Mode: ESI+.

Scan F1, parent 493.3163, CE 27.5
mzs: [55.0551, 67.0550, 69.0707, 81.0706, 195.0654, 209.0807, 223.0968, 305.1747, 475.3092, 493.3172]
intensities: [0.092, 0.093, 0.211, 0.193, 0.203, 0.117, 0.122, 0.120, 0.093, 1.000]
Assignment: Best ion formula, uncertain: C28H45O7+. Estimated probability 0.76.
Fragment ions: 55.0551 = C4H7+ | 67.0550 = C5H7+ | 69.0707 = C5H9+ | 81.0706 = C6H9+ | 195.0654 = C10H11O4+ | 209.0807 = C11H13O4+ | 223.0968 = C12H15O4+ | 305.1747 = C18H25O4+ (loss of C10H20O3) | 493.3172 = C28H45O7+ (precursor)

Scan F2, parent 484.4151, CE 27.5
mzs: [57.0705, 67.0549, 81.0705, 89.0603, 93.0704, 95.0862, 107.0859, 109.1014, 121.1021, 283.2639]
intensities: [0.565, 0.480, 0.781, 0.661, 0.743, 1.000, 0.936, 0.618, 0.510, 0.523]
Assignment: Best ion formula, uncertain: C32H54NO2+. Estimated probability 0.83.
Fragment ions: 57.0705 = C4H9+ | 67.0549 = C5H7+ | 81.0705 = C6H9+ | 93.0704 = C7H9+ | 95.0862 = C7H11+ | 107.0859 = C8H11+ | 109.1014 = C8H13+ | 121.1021 = C9H13+ | 283.2639 = C18H35O2+

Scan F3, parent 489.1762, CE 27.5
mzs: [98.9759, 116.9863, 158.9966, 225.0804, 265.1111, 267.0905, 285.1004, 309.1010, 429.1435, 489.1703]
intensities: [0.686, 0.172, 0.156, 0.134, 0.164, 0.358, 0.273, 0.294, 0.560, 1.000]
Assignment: Not annotated.

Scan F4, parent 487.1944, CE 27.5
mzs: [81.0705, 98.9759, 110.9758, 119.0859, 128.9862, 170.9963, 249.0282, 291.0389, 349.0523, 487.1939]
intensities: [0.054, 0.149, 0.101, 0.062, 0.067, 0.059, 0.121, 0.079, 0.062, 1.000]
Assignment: By mass alone: 119.0859 C9H11+, 81.0705 C6H9+.

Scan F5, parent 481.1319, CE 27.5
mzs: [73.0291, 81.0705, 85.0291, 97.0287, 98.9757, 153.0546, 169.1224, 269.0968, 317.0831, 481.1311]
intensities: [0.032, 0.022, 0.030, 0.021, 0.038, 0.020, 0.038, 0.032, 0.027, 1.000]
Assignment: By mass alone: 169.1224 C10H17O2+, 153.0546 C8H9O3+, 97.0287 C5H5O2+, 81.0705 C6H9+.

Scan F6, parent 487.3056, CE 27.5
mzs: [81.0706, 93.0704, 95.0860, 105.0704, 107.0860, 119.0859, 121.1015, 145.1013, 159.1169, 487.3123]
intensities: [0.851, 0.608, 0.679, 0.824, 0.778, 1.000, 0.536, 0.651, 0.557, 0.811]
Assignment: By mass alone: 159.1169 C12H15+, 145.1013 C11H13+, 121.1015 C9H13+, 119.0859 C9H11+, 107.0860 C8H11+, 105.0704 C8H9+, 95.0860 C7H11+, 93.0704 C7H9+.

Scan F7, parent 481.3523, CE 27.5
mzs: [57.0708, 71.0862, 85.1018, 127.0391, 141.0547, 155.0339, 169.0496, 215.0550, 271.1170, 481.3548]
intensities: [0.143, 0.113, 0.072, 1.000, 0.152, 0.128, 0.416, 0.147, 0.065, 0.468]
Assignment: Best ion formula, uncertain: C28H49O6+. The call may need more than this one scan. Estimated probability 0.72.
Fragment ions: 57.0708 = C4H9+ | 71.0862 = C5H11+ | 85.1018 = C6H13+ | 127.0391 = C6H7O3+ | 141.0547 = C7H9O3+ | 155.0339 = C7H7O4+ | 169.0496 = C8H9O4+ | 215.0550 = C9H11O6+ | 481.3548 = C28H49O6+ (precursor)

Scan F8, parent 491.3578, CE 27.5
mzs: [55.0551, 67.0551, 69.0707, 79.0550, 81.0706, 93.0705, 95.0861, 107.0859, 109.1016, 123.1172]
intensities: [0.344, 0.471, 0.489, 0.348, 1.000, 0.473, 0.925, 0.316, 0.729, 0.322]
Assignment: By mass alone: 123.1172 C9H15+, 109.1016 C8H13+, 107.0859 C8H11+, 95.0861 C7H11+, 93.0705 C7H9+.

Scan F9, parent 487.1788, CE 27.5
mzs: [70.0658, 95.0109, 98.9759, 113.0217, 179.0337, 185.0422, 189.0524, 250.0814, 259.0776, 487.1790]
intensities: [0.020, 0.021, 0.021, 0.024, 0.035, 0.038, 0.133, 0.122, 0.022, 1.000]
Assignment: Unknown.

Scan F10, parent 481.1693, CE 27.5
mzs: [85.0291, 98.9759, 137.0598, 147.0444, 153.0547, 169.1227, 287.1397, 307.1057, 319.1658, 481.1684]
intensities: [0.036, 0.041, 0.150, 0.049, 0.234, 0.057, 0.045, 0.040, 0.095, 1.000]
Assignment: By mass alone: 169.1227 C10H17O2+, 153.0547 C8H9O3+.

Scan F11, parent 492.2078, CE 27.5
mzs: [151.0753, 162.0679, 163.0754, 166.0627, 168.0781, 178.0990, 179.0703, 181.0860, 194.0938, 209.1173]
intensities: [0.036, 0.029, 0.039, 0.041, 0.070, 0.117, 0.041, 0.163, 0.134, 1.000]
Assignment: Tentative formulas, best first: C21H34NO12+ (97% of fragment height). Top candidate: [M+NH4]+ of C21H30O12. Under C21H34NO12+: fragments: 209.1173 C12H17O3+, 181.0860 C10H13O3+, 179.0703 C10H11O3+.

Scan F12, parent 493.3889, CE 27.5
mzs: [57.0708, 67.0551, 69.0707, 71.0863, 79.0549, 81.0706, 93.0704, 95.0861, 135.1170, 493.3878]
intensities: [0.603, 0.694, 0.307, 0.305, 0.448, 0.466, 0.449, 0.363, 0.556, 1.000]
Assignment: Best ion formula, uncertain: C30H53O5+.
Fragment ions: 57.0708 = C4H9+ | 67.0551 = C5H7+ | 69.0707 = C5H9+ | 71.0863 = C5H11+ | 79.0549 = C6H7+ | 81.0706 = C6H9+ | 93.0704 = C7H9+ | 95.0861 = C7H11+ | 135.1170 = C10H15+ | 493.3878 = C30H53O5+ (precursor)

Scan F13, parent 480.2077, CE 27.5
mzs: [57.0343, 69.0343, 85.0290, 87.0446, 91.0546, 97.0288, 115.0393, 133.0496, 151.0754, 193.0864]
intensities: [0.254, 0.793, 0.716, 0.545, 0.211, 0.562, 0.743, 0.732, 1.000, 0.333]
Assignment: Tentatively COc1cc(CCOC2OC(COC3OCC(O)(CO)C3O)C(O)C(O)C2O)ccc1O or a related isomer (C20H30O12, [M+NH4]+). Estimated probability 0.51.
Fragment ions: 57.0343 = C3H5O+ | 69.0343 = C4H5O+ | 85.0290 = C4H5O2+ | 87.0446 = C4H7O2+ | 91.0546 = C7H7+ | 97.0288 = C5H5O2+ | 115.0393 = C5H7O3+ | 133.0496 = C5H9O4+ | 151.0754 = C9H11O2+ | 193.0864 = C11H13O3+
Ranked candidates for C20H30O12 [M+NH4]+: COc1cc(CCOC2OC(COC3OCC(O)(CO)C3O)C(O)C(O)C2O)ccc1O, p=0.14 | COc1cc(CCO)ccc1OC1OC(COC2OCC(O)(CO)C2O)C(O)C(O)C1O, p=0.05 | other, p=0.81

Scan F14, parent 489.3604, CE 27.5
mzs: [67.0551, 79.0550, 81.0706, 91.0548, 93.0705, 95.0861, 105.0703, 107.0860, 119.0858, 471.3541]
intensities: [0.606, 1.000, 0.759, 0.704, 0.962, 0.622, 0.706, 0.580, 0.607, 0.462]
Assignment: By mass alone: 119.0858 C9H11+, 107.0860 C8H11+, 105.0703 C8H9+, 95.0861 C7H11+, 93.0705 C7H9+, 91.0548 C7H7+. Commonly read as 91.0548 (benzyl or tropylium), though other structures fit.

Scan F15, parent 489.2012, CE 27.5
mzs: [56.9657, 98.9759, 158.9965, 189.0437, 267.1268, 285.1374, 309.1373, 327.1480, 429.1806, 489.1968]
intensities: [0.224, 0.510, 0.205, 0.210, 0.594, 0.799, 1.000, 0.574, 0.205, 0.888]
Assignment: Mass differences fit C2H4O2 to 429.1806, C6H10O5 to 327.1480, C6H12O6 to 309.1373.

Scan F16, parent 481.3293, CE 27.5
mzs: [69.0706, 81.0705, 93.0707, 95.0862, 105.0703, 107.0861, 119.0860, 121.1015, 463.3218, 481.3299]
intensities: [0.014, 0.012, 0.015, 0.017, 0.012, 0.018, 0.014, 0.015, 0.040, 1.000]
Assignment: By mass alone: 121.1015 C9H13+, 119.0860 C9H11+, 107.0861 C8H11+, 105.0703 C8H9+.

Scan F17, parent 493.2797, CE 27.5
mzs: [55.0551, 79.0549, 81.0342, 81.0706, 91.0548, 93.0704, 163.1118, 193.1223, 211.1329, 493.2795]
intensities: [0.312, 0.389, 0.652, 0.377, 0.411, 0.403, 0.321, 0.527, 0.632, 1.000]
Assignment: Best ion formula, uncertain: C27H41O8+. Estimated probability 0.81.
Fragment ions: 55.0551 = C4H7+ | 79.0549 = C6H7+ | 81.0342 = C5H5O+ | 81.0706 = C6H9+ | 91.0548 = C7H7+ | 93.0704 = C7H9+ | 163.1118 = C11H15O+ | 193.1223 = C12H17O2+ | 211.1329 = C12H19O3+ | 493.2795 = C27H41O8+ (precursor)

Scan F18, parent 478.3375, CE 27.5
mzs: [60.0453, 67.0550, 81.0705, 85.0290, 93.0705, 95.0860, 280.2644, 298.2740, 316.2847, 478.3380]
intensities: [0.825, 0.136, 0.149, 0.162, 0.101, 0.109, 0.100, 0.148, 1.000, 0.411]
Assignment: C24H48NO8+; most likely C24H47NO8 as [M+H]+. No structure assigned. Estimated probability 0.84.
Fragment ions: 60.0453 = C2H6NO+ | 67.0550 = C5H7+ | 81.0705 = C6H9+ | 85.0290 = C4H5O2+ | 93.0705 = C7H9+ | 95.0860 = C7H11+ | 280.2644 = C18H34NO+ (loss of C6H14O7) | 298.2740 = C18H36NO2+ (loss of C6H12O6) | 316.2847 = C18H38NO3+ (loss of C6H10O5) | 478.3380 = C24H48NO8+ (precursor)

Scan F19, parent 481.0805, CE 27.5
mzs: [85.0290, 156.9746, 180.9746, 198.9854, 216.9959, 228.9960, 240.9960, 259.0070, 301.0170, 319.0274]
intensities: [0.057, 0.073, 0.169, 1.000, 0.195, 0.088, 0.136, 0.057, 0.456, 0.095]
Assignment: Mass differences fit C6H12O6 to 301.0170. By mass alone: 85.0290 C4H5O2+. Tentative formulas, best first: C15H22NaO16+ (95% of fragment height).

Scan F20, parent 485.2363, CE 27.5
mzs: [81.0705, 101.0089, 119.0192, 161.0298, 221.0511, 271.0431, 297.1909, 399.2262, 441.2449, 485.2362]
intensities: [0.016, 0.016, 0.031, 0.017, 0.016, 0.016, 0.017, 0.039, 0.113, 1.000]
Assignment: Unassigned.

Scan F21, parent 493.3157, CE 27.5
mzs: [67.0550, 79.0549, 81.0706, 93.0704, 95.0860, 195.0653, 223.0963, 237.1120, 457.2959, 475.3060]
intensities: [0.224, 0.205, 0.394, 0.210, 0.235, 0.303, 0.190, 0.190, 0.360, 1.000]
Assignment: Best ion formula, uncertain: C28H45O7+. Estimated probability 0.76.
Fragment ions: 67.0550 = C5H7+ | 79.0549 = C6H7+ | 81.0706 = C6H9+ | 93.0704 = C7H9+ | 95.0860 = C7H11+ | 195.0653 = C10H11O4+ | 223.0963 = C12H15O4+ | 237.1120 = C13H17O4+ | 457.2959 = C28H41O5+ (loss of 2 H2O) | 475.3060 = C28H43O6+ (loss of H2O)

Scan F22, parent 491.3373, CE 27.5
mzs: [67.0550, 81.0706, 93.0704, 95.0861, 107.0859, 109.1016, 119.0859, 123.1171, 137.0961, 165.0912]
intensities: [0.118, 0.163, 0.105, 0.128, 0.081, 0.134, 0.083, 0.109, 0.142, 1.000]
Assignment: Best ion formula, uncertain: C29H47O6+. Class: Prenol lipids. Estimated probability 0.83.
Fragment ions: 67.0550 = C5H7+ | 81.0706 = C6H9+ | 93.0704 = C7H9+ | 95.0861 = C7H11+ | 107.0859 = C8H11+ | 109.1016 = C8H13+ | 119.0859 = C9H11+ | 123.1171 = C9H15+ | 137.0961 = C9H13O+ | 165.0912 = C10H13O2+

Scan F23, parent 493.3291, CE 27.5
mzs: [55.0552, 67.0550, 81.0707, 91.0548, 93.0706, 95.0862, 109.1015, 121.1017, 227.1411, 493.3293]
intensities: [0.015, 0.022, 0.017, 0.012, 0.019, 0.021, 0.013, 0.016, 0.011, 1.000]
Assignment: Likely enoxolone, CC1(C(=O)O)CCC2(C)CCC3(C)C(=CC(=O)C4C5(C)CCC(O)C(C)(C)C5CCC43C)C2C1 (C30H46O4, [M+Na]+). Class: Prenol lipids. Estimated probability 0.78.
Fragment ions: 55.0552 = C4H7+ | 67.0550 = C5H7+ | 81.0707 = C6H9+ | 91.0548 = C7H7+ | 93.0706 = C7H9+ | 95.0862 = C7H11+ | 109.1015 = C8H13+ | 121.1017 = C9H13+ | 227.1411 = C14H20NaO+ | 493.3293 = C30H46NaO4+ (precursor)
Ranked candidates for C30H46O4 [M+Na]+: enoxolone, CC1(C(=O)O)CCC2(C)CCC3(C)C(=CC(=O)C4C5(C)CCC(O)C(C)(C)C5CCC43C)C2C1, p=0.78 | other, p=0.22

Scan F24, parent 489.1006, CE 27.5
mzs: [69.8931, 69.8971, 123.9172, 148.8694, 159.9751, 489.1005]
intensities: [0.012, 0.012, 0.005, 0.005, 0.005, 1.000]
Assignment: Likely inorganic or metal-containing ion. Estimated probability 0.65.

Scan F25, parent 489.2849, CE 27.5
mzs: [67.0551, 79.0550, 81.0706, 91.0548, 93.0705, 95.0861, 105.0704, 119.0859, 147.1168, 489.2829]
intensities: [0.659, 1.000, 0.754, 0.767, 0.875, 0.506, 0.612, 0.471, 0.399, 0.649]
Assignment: Best ion formula, uncertain: C28H41O7+. Estimated probability 0.81.
Fragment ions: 67.0551 = C5H7+ | 79.0550 = C6H7+ | 81.0706 = C6H9+ | 91.0548 = C7H7+ | 93.0705 = C7H9+ | 95.0861 = C7H11+ | 105.0704 = C8H9+ | 119.0859 = C9H11+ | 147.1168 = C11H15+ | 489.2829 = C28H41O7+ (precursor)

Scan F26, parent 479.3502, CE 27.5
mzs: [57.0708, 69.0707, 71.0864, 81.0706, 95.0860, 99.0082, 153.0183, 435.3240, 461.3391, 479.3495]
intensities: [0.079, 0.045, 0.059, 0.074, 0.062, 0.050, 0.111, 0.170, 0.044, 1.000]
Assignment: By mass alone: 99.0082 C4H3O3+, 95.0860 C7H11+.

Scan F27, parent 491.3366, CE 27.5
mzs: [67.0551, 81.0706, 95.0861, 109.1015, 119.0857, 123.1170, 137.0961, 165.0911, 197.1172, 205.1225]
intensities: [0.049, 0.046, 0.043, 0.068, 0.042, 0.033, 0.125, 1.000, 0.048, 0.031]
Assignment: Best ion formula, uncertain: C29H47O6+. Class: Prenol lipids. Estimated probability 0.83.
Fragment ions: 67.0551 = C5H7+ | 81.0706 = C6H9+ | 95.0861 = C7H11+ | 109.1015 = C8H13+ | 119.0857 = C9H11+ | 137.0961 = C9H13O+ | 165.0911 = C10H13O2+ | 197.1172 = C11H17O3+

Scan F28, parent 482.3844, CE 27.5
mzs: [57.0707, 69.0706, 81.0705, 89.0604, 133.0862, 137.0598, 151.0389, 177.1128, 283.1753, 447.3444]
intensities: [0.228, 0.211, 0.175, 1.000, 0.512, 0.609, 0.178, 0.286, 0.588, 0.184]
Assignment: By mass alone: 151.0389 C8H7O3+, 133.0862 C6H13O3+, 89.0604 C4H9O2+, 81.0705 C6H9+. Commonly read as 133.0862 (polyethylene glycol unit), 89.0604 (polyethylene glycol unit), though other structures fit.

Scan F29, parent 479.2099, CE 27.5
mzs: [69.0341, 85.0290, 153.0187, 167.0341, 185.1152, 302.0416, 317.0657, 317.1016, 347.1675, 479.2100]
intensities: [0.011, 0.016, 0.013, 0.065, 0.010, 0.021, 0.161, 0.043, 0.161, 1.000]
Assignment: Mass differences fit C5H8O4 to 347.1675. By mass alone: 85.0290 C4H5O2+.

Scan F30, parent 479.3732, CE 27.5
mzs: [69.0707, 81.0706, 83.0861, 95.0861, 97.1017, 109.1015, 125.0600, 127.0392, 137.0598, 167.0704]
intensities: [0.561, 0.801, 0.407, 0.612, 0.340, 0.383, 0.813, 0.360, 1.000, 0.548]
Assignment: C29H51O5+; most likely C29H50O5 as [M+H]+. No structure assigned. Estimated probability 0.79.
Fragment ions: 69.0707 = C5H9+ | 81.0706 = C6H9+ | 83.0861 = C6H11+ | 95.0861 = C7H11+ | 97.1017 = C7H13+ | 109.1015 = C8H13+ | 125.0600 = C7H9O2+ | 127.0392 = C6H7O3+ | 137.0598 = C8H9O2+ | 167.0704 = C9H11O3+

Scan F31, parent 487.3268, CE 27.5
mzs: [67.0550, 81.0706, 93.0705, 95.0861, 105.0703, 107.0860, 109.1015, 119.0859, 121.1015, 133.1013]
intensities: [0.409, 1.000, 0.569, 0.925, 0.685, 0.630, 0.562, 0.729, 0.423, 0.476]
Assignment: Best ion formula, uncertain: C26H47O8+. Estimated probability 0.63.
Fragment ions: 67.0550 = C5H7+ | 81.0706 = C6H9+ | 93.0705 = C7H9+ | 95.0861 = C7H11+ | 105.0703 = C8H9+ | 107.0860 = C8H11+ | 109.1015 = C8H13+ | 119.0859 = C9H11+ | 121.1015 = C9H13+ | 133.1013 = C10H13+

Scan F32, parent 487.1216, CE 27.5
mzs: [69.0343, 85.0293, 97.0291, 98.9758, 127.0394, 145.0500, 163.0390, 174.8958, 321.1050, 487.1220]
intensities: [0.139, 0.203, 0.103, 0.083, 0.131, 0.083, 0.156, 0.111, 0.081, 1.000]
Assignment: By mass alone: 145.0500 C6H9O4+, 127.0394 C6H7O3+.

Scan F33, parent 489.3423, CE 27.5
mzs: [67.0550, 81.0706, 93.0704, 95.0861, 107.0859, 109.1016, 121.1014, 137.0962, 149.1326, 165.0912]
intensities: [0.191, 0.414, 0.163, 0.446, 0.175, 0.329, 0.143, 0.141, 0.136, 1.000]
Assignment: Best ion formula, uncertain: C26H49O8+. Estimated probability 0.63.
Fragment ions: 67.0550 = C5H7+ | 81.0706 = C6H9+ | 93.0704 = C7H9+ | 95.0861 = C7H11+ | 107.0859 = C8H11+ | 109.1016 = C8H13+ | 121.1014 = C9H13+ | 137.0962 = C9H13O+ | 149.1326 = C11H17+ | 165.0912 = C10H13O2+

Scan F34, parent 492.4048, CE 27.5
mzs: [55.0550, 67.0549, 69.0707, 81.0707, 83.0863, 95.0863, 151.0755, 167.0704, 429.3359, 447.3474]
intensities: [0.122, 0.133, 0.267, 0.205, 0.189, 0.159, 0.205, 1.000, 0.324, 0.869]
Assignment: Best ion formula, uncertain: C30H54NO4+. The call may need more than this one scan. Estimated probability 0.58.
Fragment ions: 55.0550 = C4H7+ | 67.0549 = C5H7+ | 69.0707 = C5H9+ | 81.0707 = C6H9+ | 83.0863 = C6H11+ | 95.0863 = C7H11+ | 151.0755 = C9H11O2+ | 167.0704 = C9H11O3+ | 447.3474 = C28H47O4+ (loss of C2H7N)

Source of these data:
Study organism: Ilex latifolia
MS platform: Q Exactive
Title: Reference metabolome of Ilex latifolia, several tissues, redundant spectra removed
